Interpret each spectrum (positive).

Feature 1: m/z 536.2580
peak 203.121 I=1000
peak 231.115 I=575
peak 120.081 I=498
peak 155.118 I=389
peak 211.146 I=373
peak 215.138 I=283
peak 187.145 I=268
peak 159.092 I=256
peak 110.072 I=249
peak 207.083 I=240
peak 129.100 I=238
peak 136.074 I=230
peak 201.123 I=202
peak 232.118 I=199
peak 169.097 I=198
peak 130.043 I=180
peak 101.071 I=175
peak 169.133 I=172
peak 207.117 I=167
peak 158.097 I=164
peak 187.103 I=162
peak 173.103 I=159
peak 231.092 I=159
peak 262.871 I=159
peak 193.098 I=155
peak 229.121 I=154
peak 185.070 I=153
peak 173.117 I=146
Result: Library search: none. Formula: undetermined. By mass alone: 173.117 C9H17O3+, 173.103 C6H13N4O2+, 169.097 C8H13N2O2+, 159.092 C10H11N2+, 158.097 C11H12N+, 155.118 C8H15N2O+, 120.081 C8H10N+, 110.072 C5H8N3+, 101.071 C4H9N2O+. Often a marker: 159.092 (tryptophan immonium), 120.081 (phenylalanine immonium), 110.072 (histidine immonium); isomers are possible. Elutes at 3.0 min.

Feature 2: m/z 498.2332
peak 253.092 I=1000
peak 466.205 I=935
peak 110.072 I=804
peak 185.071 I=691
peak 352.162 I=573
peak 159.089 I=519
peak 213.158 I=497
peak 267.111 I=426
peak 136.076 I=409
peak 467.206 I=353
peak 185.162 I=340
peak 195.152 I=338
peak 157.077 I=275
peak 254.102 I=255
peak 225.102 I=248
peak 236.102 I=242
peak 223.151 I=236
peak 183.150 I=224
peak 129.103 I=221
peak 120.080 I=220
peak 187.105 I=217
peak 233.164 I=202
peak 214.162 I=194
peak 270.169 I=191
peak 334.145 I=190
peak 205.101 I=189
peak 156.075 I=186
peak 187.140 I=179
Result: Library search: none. Formula: undetermined. By mass alone: 136.076 C8H10NO+, 129.103 C6H13N2O+. Often a marker: 136.076 (tyrosine immonium); isomers are possible. Elutes at 3.1 min.

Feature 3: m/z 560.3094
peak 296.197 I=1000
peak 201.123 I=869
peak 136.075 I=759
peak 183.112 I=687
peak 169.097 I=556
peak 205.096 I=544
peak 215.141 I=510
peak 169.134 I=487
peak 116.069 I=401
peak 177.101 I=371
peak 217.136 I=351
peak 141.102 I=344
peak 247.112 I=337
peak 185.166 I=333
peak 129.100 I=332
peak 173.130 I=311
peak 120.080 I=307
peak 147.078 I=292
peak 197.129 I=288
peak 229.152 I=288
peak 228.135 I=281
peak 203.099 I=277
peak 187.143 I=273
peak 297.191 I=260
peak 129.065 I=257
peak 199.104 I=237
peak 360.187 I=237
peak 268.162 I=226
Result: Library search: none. Formula: undetermined. By mass alone: 169.134 C9H17N2O+, 169.097 C8H13N2O2+. Elutes at 3.2 min.

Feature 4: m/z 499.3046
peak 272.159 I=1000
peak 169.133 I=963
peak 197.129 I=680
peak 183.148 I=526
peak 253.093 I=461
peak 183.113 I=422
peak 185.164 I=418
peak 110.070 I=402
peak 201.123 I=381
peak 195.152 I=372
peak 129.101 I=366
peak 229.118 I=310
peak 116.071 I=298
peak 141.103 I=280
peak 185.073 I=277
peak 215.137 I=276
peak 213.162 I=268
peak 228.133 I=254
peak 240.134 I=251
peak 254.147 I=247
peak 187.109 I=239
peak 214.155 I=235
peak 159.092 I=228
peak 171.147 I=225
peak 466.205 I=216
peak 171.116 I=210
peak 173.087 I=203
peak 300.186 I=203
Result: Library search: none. Formula: undetermined. By mass alone: 159.092 C10H11N2+, 116.071 C5H10NO2+. Often a marker: 159.092 (tryptophan immonium); isomers are possible. Elutes at 3.1 min.

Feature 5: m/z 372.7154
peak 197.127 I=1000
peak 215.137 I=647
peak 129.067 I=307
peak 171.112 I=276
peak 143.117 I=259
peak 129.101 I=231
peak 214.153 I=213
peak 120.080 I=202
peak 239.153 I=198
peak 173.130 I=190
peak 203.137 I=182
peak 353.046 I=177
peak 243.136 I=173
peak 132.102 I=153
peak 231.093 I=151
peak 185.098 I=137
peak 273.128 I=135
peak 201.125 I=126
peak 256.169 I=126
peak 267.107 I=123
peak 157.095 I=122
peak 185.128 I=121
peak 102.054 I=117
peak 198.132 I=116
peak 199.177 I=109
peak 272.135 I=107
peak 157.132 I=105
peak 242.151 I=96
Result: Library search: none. Formula: undetermined. By mass alone: 132.102 C6H14NO2+, 129.067 C5H9N2O2+, 120.080 C8H10N+. Often a marker: 120.080 (phenylalanine immonium); isomers are possible. Elutes at 2.8 min.

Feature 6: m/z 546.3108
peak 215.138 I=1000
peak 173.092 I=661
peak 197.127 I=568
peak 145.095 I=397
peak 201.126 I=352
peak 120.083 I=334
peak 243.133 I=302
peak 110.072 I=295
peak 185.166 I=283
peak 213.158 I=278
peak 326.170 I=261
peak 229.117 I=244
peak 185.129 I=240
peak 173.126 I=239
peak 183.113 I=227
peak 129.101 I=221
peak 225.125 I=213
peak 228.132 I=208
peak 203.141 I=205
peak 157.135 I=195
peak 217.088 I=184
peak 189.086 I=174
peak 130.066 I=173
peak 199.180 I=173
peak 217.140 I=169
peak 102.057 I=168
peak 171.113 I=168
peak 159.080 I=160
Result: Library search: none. Formula: undetermined. By mass alone: 173.092 C7H13N2O3+, 171.113 C8H15N2O2+, 130.066 C9H8N+, 110.072 C5H8N3+. Often a marker: 130.066 (indole methylene), 110.072 (histidine immonium); isomers are possible. Elutes at 3.0 min.

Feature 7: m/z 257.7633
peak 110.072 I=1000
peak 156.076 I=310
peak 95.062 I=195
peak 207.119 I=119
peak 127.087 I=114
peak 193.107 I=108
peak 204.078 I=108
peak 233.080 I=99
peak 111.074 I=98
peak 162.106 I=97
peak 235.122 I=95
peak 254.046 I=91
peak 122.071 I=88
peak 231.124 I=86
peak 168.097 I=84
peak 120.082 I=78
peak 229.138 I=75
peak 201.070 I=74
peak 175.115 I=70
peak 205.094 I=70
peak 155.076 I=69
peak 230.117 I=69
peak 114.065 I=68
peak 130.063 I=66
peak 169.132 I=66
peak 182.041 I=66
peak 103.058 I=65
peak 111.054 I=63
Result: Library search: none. Formula: undetermined. Elutes at 2.8 min.

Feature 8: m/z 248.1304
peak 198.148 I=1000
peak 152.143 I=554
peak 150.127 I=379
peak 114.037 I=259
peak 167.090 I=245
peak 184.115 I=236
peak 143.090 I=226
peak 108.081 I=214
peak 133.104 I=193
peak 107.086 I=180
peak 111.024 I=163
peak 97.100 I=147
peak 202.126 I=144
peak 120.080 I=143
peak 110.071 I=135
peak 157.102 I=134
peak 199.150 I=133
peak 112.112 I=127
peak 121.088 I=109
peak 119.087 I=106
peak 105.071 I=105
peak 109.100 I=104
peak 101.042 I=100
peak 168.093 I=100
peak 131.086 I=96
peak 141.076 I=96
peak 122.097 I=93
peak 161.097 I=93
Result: Ion formula probably C11H22NO3S+. A better scan would help confirm this. Elutes at 2.4 min.
Peak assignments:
101.042 = C5H9S+
105.071 = C8H9+
107.086 = C8H11+
108.081 = C7H10N+
112.112 = C7H14N+
114.037 = C5H8NS+
120.080 = C8H10N+
121.088 = C8H11N+•
122.097 = C8H12N+
131.086 = C10H11+
133.104 = C7H17S+
143.090 = C8H15S+
152.143 = C10H18N+
161.097 = C11H13O+
184.115 = C10H18NS+
202.126 = C10H20NOS+

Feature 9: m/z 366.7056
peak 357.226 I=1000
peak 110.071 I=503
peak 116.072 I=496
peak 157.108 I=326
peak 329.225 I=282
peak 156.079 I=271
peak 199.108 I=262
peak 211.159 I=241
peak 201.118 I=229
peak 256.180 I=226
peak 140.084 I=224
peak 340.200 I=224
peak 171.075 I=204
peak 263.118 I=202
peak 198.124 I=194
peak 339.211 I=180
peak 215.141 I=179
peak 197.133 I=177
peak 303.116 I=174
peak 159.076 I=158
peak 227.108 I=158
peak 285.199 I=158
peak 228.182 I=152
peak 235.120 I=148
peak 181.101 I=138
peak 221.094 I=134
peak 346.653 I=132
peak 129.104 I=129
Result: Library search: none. Formula: undetermined. By mass alone: 159.076 C6H11N2O3+, 157.108 C6H13N4O+. Elutes at 2.6 min.

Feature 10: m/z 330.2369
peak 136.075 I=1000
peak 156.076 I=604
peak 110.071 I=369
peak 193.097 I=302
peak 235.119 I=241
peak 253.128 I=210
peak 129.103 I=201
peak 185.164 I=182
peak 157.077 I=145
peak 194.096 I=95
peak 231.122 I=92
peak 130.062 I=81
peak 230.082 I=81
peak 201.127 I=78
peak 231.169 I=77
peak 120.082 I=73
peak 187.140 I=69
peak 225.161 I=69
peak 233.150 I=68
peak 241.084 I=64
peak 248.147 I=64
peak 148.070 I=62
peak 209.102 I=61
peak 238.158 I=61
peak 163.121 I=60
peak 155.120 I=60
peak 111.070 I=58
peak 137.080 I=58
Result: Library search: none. Formula: undetermined. By mass alone: 110.071 C5H8N3+. Often a marker: 110.071 (histidine immonium); isomers are possible. Elutes at 2.7 min.

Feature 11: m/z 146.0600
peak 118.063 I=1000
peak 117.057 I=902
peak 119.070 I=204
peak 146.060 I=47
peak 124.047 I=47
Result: Ion formula probably C9H8NO+. The call may need more than this one scan. Elutes at 3.1 min.

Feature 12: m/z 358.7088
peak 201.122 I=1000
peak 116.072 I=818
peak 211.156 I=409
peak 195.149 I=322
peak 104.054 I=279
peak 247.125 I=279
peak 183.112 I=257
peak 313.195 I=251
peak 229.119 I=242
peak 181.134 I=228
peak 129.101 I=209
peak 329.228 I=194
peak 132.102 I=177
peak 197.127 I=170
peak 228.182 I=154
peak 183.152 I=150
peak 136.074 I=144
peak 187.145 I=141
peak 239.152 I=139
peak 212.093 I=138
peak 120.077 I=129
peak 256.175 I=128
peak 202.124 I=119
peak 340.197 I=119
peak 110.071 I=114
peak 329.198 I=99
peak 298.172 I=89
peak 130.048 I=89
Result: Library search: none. Formula: undetermined. By mass alone: 132.102 C6H14NO2+, 110.071 C5H8N3+. Elutes at 3.0 min.

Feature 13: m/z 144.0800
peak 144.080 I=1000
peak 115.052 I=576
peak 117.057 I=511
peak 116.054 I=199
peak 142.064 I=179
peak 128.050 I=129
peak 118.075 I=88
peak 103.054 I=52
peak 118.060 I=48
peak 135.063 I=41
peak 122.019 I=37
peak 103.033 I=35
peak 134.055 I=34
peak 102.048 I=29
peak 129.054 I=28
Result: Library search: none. Formula: undetermined. By mass alone: 128.050 C9H6N+, 103.054 C8H7+. Elutes at 1.1 min.

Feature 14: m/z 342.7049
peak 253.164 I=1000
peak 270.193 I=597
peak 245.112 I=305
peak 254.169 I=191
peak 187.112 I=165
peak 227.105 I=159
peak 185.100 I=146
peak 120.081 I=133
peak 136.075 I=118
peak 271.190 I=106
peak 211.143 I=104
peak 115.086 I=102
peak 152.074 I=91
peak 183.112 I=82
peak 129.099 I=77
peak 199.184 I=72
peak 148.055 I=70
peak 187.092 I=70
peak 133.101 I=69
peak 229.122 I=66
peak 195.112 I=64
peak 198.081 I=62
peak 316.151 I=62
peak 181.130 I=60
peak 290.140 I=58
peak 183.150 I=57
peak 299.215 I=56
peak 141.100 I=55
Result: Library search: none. Formula: undetermined. By mass alone: 133.101 C10H13+, 120.081 C8H10N+, 115.086 C5H11N2O+. Elutes at 2.4 min.

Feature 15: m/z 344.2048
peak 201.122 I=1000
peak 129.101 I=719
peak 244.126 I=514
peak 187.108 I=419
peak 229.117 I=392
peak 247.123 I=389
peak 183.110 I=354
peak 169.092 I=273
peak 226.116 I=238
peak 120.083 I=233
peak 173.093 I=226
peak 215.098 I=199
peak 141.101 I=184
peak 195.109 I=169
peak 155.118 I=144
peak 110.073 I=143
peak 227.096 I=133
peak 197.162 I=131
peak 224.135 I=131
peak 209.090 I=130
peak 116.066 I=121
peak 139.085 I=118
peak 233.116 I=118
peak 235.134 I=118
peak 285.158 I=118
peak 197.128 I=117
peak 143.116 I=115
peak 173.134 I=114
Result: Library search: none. Formula: undetermined. By mass alone: 155.118 C8H15N2O+. Elutes at 2.5 min.

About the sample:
Study organism: Coral
Acquired on: Q Exactive
Project: Coral Organelles
